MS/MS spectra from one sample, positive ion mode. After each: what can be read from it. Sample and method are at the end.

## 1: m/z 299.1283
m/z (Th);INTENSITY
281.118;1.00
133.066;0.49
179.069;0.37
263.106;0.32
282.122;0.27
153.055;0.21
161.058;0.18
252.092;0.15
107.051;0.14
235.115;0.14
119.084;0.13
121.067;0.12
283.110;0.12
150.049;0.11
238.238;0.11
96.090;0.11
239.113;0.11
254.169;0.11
Best ion formula, uncertain: C18H19O4+. tR 3.2 min.

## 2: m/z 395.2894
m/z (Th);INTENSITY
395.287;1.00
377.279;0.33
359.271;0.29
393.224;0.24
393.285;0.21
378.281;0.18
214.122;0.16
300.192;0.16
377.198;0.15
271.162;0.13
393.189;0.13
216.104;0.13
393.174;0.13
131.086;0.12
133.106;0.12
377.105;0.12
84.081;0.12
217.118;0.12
Best ion formula, uncertain: C22H39N2O4+. tR 3.4 min.

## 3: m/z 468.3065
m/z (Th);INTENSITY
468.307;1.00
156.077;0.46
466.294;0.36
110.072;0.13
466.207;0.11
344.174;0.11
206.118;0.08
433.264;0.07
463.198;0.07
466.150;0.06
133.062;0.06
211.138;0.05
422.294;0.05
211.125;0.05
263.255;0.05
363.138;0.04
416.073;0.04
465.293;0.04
Best ion formula, uncertain: C24H42N3O6+. tR 3.7 min.

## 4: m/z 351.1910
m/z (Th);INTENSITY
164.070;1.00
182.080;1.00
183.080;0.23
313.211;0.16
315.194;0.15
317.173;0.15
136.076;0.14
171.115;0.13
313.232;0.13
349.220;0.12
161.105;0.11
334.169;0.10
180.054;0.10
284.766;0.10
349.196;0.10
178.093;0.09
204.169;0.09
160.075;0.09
Ion C18H27N2O5+, likely [M+H]+ of C18H26N2O5; structure open. (p = 0.82). tR 3.5 min.
Assigned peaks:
- 136.076 C8H10NO+
- 160.075 C10H10NO+ (C8H17NO4 lost)
- 164.070 C9H10NO2+ (C9H17NO3 lost)
- 182.080 C9H12NO3+ (C9H15NO2 lost)

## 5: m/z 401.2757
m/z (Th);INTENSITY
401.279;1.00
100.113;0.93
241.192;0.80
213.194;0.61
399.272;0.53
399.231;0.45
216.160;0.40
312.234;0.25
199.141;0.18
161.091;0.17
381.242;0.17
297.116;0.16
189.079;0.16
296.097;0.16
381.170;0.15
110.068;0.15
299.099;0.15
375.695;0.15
Small ions: 161.091 C6H13N2O3+. tR 3.4 min.

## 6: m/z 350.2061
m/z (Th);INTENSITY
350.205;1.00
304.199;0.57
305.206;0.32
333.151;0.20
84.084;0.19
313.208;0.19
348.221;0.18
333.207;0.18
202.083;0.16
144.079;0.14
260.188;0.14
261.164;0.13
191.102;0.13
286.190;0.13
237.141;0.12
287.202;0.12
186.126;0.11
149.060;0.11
Precursor loses CH2O2 to 304.199, CH2O2 + H2O to 286.190. tR 3.2 min.

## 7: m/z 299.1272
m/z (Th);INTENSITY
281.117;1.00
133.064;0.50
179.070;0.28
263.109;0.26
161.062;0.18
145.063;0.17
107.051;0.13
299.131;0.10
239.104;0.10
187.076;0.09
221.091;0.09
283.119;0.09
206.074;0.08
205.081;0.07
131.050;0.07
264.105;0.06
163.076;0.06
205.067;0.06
Tentatively Enterolactone, O=C1OCC(Cc2cccc(O)c2)C1Cc1cccc(O)c1 or a related isomer (C18H18O4, [M+H]+). A better scan would help confirm this. (p = 0.64). tR 3.2 min.
Chance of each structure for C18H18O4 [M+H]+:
- 0.32 Enterolactone, O=C1OCC(Cc2cccc(O)c2)C1Cc1cccc(O)c1
- 0.68 other
Assigned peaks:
- 133.064 C9H9O+ (C9H10O3 lost)
- 179.070 C10H11O3+ (C8H8O lost)
- 281.117 C18H17O3+ (H2O lost)

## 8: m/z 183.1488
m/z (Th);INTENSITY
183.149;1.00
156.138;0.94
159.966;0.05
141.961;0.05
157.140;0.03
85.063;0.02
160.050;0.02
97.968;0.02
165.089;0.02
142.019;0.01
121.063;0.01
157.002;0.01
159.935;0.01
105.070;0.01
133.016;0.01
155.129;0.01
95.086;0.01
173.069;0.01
Ion C10H19N2O+, likely [M+H]+ of C10H18N2O; structure open. A better scan would help confirm this. (p = 0.91). tR 3.4 min.
Assigned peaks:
- 156.138 C9H18NO+ (HCN lost)
- 183.149 C10H19N2O+ precursor

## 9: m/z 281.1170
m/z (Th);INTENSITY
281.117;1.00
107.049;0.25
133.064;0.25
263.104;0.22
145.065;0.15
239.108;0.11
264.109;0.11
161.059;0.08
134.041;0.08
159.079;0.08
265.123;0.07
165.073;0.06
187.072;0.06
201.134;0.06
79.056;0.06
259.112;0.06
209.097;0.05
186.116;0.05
Composition C18H17O3+; not identified further. tR 3.2 min.

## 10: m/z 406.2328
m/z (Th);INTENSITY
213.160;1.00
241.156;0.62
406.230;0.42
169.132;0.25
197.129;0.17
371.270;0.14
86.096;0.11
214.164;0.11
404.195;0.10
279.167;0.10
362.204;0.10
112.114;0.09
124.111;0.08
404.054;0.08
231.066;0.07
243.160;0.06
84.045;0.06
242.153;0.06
Best ion formula, uncertain: C21H32N3O5+. tR 3.6 min.

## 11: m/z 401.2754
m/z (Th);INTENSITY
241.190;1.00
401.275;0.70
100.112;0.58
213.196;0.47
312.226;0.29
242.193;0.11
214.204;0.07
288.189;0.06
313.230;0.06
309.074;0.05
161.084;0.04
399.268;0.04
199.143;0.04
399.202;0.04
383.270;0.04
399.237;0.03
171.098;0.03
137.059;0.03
Tentative formulas, best first: C19H37N4O5+ (score 0.11, explains 57%). Small ions: 100.112 C6H14N+. tR 3.3 min.

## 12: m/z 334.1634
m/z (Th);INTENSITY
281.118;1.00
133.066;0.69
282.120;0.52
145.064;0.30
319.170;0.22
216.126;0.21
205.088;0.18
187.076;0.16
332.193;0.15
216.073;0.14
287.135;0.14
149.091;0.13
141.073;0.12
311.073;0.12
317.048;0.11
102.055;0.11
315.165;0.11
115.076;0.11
Small ions: 149.091 C5H13N2O3+, 102.055 C4H8NO2+. tR 3.2 min.

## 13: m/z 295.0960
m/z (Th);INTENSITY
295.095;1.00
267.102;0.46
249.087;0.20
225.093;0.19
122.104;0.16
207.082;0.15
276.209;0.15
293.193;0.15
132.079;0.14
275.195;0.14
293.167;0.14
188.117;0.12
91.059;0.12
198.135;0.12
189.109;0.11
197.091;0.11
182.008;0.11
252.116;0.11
Composition C18H15O4+; not identified further. A better scan would help confirm this. tR 3.4 min.

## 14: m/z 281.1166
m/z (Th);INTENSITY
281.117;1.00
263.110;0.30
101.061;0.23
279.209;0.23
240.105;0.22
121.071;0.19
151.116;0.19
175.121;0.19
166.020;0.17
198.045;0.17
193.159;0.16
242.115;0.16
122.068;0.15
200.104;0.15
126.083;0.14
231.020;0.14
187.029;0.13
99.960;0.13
Best ion formula, uncertain: C18H17O3+. A better scan would help confirm this. Much of the strong signal is not assigned to this ion. tR 3.2 min.

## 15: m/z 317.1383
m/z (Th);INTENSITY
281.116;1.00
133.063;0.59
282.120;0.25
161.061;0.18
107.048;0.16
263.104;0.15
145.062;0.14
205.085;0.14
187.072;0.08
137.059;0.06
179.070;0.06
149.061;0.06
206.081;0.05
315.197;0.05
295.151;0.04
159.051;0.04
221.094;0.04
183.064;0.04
Composition C18H21O5+; not identified further. A better scan would help confirm this. tR 3.2 min.

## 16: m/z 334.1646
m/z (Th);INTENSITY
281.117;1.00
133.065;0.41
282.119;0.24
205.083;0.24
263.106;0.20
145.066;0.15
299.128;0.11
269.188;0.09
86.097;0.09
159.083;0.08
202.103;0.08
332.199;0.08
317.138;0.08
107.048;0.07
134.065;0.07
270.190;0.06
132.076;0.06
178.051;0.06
Best ion formula, uncertain: C18H24NO5+. Another ion of the same compound would help confirm this. (p = 0.84). tR 3.2 min.
Assigned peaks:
- 107.048 C7H7O+
- 133.065 C9H9O+
- 263.106 C18H15O2+ (H9NO3 lost)
- 281.117 C18H17O3+ (2 H2O + NH3 lost)
- 299.128 C18H19O4+ (H2O + NH3 lost)
- 317.138 C18H21O5+ (NH3 lost)

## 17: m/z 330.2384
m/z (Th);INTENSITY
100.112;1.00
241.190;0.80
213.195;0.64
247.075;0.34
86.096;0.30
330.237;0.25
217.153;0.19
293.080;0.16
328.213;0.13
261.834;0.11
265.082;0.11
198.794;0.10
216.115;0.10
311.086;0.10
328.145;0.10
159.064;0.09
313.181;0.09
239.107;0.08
Ion C16H32N3O4+, likely [M+H]+ of C16H31N3O4; structure open. (p = 0.78). tR 3.1 min.
Chance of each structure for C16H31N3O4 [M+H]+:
- 0.14 CCCCC(CN(O)C=O)C(=O)NC(C(=O)N(C)C)C(C)(C)C
- 0.86 other
Assigned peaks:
- 86.096 C5H12N+
- 100.112 C6H14N+
- 159.064 C7H11O4+ (C9H21N3 lost)
- 213.195 C12H25N2O+ (C4H7NO3 lost)
- 217.153 C10H21N2O3+ (C6H11NO lost)
- 241.190 C13H25N2O2+ (C3H7NO2 lost)
- 330.237 C16H32N3O4+ precursor

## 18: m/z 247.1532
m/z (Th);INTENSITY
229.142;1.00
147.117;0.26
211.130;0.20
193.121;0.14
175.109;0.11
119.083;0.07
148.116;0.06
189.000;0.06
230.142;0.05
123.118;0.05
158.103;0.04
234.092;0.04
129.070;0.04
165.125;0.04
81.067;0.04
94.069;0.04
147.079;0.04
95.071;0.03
Tentative formulas, best first: C12H23O5+ (score 0.67, explains 27%). The first would be C12H22O5 as [M+H]+. Assuming C12H23O5+: assigned ions: 229.142 C12H21O4+, 193.121 C12H17O2+, 147.117 C11H15+. Precursor loses H2O to 229.142, 3 H2O to 193.121. tR 3.3 min.

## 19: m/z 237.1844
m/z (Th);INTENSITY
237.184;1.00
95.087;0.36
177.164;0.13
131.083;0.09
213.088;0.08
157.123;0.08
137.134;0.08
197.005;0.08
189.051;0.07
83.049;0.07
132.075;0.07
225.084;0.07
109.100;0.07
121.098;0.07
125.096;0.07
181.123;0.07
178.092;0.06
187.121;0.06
Precursor loses C4H8 to 181.123, C2H4O2 to 177.164. Small ions: 125.096 C8H13O+, 109.100 C8H13+, 83.049 C5H7O+. tR 3.5 min.

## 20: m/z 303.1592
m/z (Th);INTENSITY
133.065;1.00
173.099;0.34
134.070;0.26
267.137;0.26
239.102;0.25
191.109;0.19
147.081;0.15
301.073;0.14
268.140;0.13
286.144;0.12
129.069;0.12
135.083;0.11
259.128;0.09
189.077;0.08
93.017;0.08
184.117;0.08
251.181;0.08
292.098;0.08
Best ion formula, uncertain: C18H23O4+. tR 3.1 min.

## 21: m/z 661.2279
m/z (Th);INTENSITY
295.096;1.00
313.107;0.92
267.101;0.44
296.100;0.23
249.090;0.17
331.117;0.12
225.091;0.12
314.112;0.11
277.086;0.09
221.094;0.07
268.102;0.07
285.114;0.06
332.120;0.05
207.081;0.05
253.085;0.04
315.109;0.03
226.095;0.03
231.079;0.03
Best ion formula, uncertain: C36H37O12+. (p = 0.66). tR 3.4 min.
Assigned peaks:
- 221.094 C16H13O+
- 249.090 C17H13O2+
- 253.085 C16H13O3+
- 267.101 C17H15O3+
- 277.086 C18H13O3+
- 295.096 C18H15O4+
- 313.107 C18H17O5+
- 331.117 C18H19O6+

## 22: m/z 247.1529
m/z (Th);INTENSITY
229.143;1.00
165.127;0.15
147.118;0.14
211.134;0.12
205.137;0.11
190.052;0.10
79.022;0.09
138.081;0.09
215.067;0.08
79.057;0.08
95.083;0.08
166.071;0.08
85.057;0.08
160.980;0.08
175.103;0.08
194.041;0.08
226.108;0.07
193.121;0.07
Tentative formulas, best first: C12H23O5+ (score 0.51, explains 25%). The first would be C12H22O5 as [M+H]+. Assuming C12H23O5+: main product ions: 229.143 C12H21O4+, 193.121 C12H17O2+, 165.127 C11H17O+. tR 3.4 min.

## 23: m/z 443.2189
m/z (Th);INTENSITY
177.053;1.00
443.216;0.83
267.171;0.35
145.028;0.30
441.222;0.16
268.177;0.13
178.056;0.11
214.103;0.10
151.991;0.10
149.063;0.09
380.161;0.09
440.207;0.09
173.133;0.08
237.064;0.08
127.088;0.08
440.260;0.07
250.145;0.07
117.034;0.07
Composition C24H31N2O6+; not identified further. A better scan would help confirm this. (p = 0.93). tR 3.7 min.
Assigned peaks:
- 117.034 C8H5O+
- 145.028 C9H5O2+
- 177.053 C10H9O3+
- 237.064 C14H9N2O2+
- 443.216 C24H31N2O6+ precursor

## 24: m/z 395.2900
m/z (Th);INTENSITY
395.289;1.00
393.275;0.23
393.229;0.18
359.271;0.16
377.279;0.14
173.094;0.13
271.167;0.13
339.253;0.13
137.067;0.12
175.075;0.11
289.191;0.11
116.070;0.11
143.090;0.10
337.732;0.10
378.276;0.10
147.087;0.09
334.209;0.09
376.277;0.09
Best ion formula, uncertain: C22H39N2O4+. This spectrum alone may not be enough to confirm it. tR 3.5 min.

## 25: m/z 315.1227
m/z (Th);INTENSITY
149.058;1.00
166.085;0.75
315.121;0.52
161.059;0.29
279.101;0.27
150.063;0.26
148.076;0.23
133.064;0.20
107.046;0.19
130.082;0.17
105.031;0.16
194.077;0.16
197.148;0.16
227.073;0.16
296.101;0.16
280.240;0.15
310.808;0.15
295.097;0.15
Best ion formula, uncertain: C18H19O5+. tR 3.5 min.

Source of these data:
Species: Mus musculus
Mass spectrometer: Bruker impact HD (Q-TOF)
Preparation in this study: Tissue and biofluid extracts analysed by LC-MS/MS on a Bruker impact HD Q-TOF.
Time: embryonic day 17.5
Dataset: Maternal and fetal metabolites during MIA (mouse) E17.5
